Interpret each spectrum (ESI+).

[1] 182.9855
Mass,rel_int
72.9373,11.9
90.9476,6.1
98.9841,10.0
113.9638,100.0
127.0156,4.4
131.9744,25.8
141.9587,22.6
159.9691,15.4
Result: Reads as inorganic or metal-containing ion. tR 3.1 min.

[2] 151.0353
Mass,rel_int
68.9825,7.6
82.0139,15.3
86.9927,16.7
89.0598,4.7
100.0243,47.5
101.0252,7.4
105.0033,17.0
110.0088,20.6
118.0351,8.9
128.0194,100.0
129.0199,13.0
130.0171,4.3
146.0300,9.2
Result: Likely magnesium adduct ion: MgC5H7N2O2+. tR 3.2 min.

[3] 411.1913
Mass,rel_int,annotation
72.0810,2.3,C4H10N+
86.0965,2.8,C5H12N+
91.8884,3.3,
116.0707,2.4,C5H10NO2+
123.0440,5.8,C7H7O2+
149.0596,3.2,C9H9O2+
190.0865,2.2,C11H12NO2+
228.0891,2.2,
243.1126,3.2,C14H15N2O2+
275.2008,1.9,
279.1133,2.1,C17H15N2O2+
280.1203,2.3,
295.1443,2.7,C18H19N2O2+
395.1596,18.7,C22H23N2O5+
396.1671,42.8,C22H24N2O5+•
397.1708,7.8,
411.1912,100.0,C23H27N2O5+ (precursor)
Result: Ion C23H27N2O5+, likely [M+H]+ of C23H26N2O5; structure open. tR 3.3 min.
Chance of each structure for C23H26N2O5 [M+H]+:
  ochropposine, COC(=O)C1=COC(C)C2CN3CCC4=c5cc(OC)c(OC)cc5=NC4=C3CC12 (21%)
  not listed (79%)

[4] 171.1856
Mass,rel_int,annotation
72.0445,5.2,
72.0810,7.9,C4H10N+
83.0857,4.9,C6H11+
88.9526,8.4,
89.0709,7.9,
100.1121,100.0,C6H14N+
101.1155,7.9,
109.1012,4.2,
111.0805,7.8,
113.1074,7.5,C6H13N2+
122.0192,4.3,
125.0963,6.1,
128.1435,9.2,C8H18N+
130.9666,8.4,
142.1466,25.3,
148.9771,12.6,
150.0142,8.6,
171.1858,9.2,C10H23N2+ (precursor)
Result: Ion C10H23N2+, likely [M+H]+ of C10H22N2; structure open. tR 3.3 min.
Chance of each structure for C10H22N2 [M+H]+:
  N,N,N',N'-tetraethylethene-1,2-diamine, CCN(C=CN(CC)CC)CC (17%)
  not listed (83%)

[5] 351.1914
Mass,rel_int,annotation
124.0759,11.5,C7H10NO+
136.0760,8.0,C8H10NO+
164.0705,100.0,C9H10NO2+
165.0740,10.7,
182.0814,85.9,C9H12NO3+
183.0847,9.8,
Result: Ion formula probably C18H27N2O5+. Another ion of the same compound would help confirm this. tR 3.3 min.

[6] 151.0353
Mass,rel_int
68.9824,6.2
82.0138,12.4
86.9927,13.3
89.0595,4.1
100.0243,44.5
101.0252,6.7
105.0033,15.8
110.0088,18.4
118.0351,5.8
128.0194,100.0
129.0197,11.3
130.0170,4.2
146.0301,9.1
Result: Likely magnesium adduct ion: MgC5H7N2O2+. tR 3.4 min.

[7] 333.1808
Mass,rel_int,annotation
91.8886,6.4,
97.0651,6.1,C6H9O+
109.0649,4.7,C7H9O+
111.0806,4.7,C7H11O+
113.0600,9.4,C6H9O2+
128.9537,4.8,
138.0919,11.3,C8H12NO+
152.0710,8.4,C8H10NO2+
164.0704,43.7,C9H10NO2+
165.0546,6.1,C9H9O3+
168.1384,12.4,C10H18NO+
209.1049,6.1,
210.1132,13.5,C11H16NO3+
257.1646,100.0,C16H21N2O+
258.1680,17.9,
301.1544,31.4,C17H21N2O3+
302.1604,11.6,
333.1809,61.6,C18H25N2O4+ (precursor)
Result: Ion C18H25N2O4+, likely [M+H]+ of C18H24N2O4; structure open. A better scan would help confirm this. tR 3.5 min.

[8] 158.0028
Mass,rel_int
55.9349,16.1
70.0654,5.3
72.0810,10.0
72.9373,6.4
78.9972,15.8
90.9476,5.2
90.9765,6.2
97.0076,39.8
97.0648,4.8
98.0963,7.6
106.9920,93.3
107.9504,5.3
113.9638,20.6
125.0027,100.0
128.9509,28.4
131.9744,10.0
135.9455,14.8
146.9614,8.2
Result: Unassigned. tR 3.5 min.

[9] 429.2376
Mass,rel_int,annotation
136.0759,10.5,C8H10NO+
227.1178,6.8,C14H15N2O+
248.0892,8.5,
395.1963,4.5,C23H27N2O4+
397.2120,100.0,C23H29N2O4+
398.2152,24.5,
Result: Ion formula probably C24H33N2O5+. tR 3.5 min.

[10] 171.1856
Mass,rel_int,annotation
72.0446,7.2,
72.0809,8.9,C4H10N+
83.0856,4.1,C6H11+
88.9526,8.6,
89.0709,9.1,
100.1120,100.0,C6H14N+
101.1154,6.5,
111.0804,8.1,
113.1073,7.8,C6H13N2+
122.0193,5.0,
125.0961,4.5,
128.1435,9.4,C8H18N+
130.9666,7.8,
142.1465,32.4,
148.9771,11.6,
150.0142,10.9,
171.1854,8.7,C10H23N2+ (precursor)
Result: Ion C10H23N2+, likely [M+H]+ of C10H22N2; structure open. tR 3.5 min.
Chance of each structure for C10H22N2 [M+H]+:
  N,N,N',N'-tetraethylethene-1,2-diamine, CCN(C=CN(CC)CC)CC (17%)
  not listed (83%)

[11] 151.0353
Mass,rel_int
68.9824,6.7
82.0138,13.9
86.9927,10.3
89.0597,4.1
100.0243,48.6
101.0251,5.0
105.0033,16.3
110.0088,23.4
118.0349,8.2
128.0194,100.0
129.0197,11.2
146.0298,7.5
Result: Likely magnesium adduct ion: MgC5H7N2O2+. tR 3.6 min.

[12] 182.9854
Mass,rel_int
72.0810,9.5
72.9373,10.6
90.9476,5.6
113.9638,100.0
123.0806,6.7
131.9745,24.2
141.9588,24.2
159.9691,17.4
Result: Reads as inorganic or metal-containing ion. tR 3.6 min.

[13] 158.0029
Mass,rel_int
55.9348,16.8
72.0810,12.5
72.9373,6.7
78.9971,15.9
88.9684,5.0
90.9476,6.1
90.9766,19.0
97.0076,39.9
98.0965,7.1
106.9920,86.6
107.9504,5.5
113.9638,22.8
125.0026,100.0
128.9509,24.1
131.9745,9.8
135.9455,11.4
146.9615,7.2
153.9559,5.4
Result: No confident match or formula. tR 3.7 min.

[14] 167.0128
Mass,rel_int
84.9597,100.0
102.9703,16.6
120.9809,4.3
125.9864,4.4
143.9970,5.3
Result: Reads as inorganic or metal-containing ion. tR 3.7 min.

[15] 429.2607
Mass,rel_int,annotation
81.0700,6.2,C6H9+
90.9767,8.1,
91.8896,5.5,
95.0858,5.6,C7H11+
105.0700,5.5,C8H9+
133.1015,11.0,C10H13+
135.8384,5.7,
140.1076,20.4,C8H14NO+
158.9642,6.0,
161.1326,15.7,C12H17+
183.1202,5.5,
193.1239,6.0,
273.2213,17.9,C19H29O+
279.1496,19.2,
343.7737,5.5,
375.2806,8.6,
405.0905,5.3,
429.2608,100.0,C21H37N2O7+ (precursor)
Result: Ion formula probably C21H37N2O7+. Another ion of the same compound would help confirm this. tR 3.8 min.

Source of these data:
Organism or sample type: Homo sapiens
MS platform: Q Exactive
Preparation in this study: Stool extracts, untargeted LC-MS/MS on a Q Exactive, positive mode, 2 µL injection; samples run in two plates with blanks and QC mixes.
Method: positive mode, Q Exactive
Clinical group: schizophrenia
Material: stool
Project: Schizophrenia and aging study
Repository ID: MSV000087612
